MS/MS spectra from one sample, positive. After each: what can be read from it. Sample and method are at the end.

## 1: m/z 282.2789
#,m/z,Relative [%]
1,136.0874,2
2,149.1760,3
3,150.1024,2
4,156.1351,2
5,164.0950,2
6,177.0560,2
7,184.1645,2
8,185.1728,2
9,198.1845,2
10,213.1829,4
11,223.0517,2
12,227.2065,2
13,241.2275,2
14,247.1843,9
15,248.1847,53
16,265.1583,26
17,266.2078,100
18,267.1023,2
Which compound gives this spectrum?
Ion formula probably C18H36NO+. This scan alone may not settle the call. Some main peaks are unassigned, so the spectrum may be mixed. Retention time: 2.0 min.

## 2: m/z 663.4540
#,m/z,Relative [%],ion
1,551.4393,4,
2,552.3395,14,
3,607.6436,21,
4,608.3986,100,C38H57O4P+•
5,609.0906,3,
Which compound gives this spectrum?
[M+H]+ of C42H63O4P, probably Tris(2,4-di-tert-butylphenyl)phosphate, CC(C)(C)c1ccc(OP(=O)(Oc2ccc(C(C)(C)C)cc2C(C)(C)C)Oc2ccc(C(C)(C)C)cc2C(C)(C)C)c(C(C)(C)C)c1. This scan alone may not settle the call. Confidence 0.77. Retention time: 1.9 min.
Chance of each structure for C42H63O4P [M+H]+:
0.77 Tris(2,4-di-tert-butylphenyl)phosphate, CC(C)(C)c1ccc(OP(=O)(Oc2ccc(C(C)(C)C)cc2C(C)(C)C)Oc2ccc(C(C)(C)C)cc2C(C)(C)C)c(C(C)(C)C)c1
0.23 other

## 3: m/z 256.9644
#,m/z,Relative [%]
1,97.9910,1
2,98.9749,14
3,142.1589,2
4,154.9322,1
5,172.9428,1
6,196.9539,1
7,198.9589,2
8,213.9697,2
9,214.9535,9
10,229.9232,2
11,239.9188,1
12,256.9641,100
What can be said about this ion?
Likely inorganic or metal-containing ion. Confidence 0.80. Retention time: 1.8 min.

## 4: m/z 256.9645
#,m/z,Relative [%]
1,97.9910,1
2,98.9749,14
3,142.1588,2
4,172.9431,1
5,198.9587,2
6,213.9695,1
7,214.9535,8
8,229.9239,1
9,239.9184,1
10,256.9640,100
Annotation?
Likely inorganic or metal-containing ion. Confidence 0.80. Retention time: 2.0 min.

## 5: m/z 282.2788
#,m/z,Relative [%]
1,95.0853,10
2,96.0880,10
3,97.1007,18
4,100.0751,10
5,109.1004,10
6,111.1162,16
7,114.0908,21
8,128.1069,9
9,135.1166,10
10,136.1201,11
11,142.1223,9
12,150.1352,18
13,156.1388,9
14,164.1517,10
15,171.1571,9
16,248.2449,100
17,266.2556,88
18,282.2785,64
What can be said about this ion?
Composition C18H36NO+; not identified further. Some main peaks are unassigned, so the spectrum may be mixed. Retention time: 1.8 min.

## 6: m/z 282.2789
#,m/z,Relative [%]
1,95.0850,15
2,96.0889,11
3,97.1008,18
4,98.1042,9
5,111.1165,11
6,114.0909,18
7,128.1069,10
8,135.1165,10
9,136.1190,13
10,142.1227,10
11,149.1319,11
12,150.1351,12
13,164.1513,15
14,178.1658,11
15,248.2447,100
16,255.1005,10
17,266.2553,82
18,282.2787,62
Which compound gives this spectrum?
Composition C18H36NO+; not identified further. Some main peaks are unassigned, so the spectrum may be mixed. Retention time: 2.0 min.

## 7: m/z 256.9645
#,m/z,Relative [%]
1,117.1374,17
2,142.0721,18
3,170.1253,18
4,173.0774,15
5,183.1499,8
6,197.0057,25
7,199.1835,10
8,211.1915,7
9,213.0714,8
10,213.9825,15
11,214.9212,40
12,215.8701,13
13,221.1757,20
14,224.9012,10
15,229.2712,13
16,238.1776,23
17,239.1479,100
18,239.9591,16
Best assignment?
Likely inorganic or metal-containing ion. This scan alone may not settle the call. Confidence 0.78. Retention time: 2.0 min.

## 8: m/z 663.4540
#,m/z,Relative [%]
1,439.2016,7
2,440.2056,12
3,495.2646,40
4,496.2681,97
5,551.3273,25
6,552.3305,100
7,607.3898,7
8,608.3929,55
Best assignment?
Composition C42H64O4P+; not identified further. Some main peaks are unassigned, so the spectrum may be mixed. Retention time: 1.9 min.

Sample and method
Source given for the study: soil microbial community
MS platform: LTQ Orbitrap Velos Pro
Treatment: dry soil, no rewetting
Material: arid grassland soil
Method: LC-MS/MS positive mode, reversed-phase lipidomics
Time: 0 min after wet-up
Study: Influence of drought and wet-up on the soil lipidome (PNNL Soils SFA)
Tags: soil lipidomics, drought, wet-up
MassIVE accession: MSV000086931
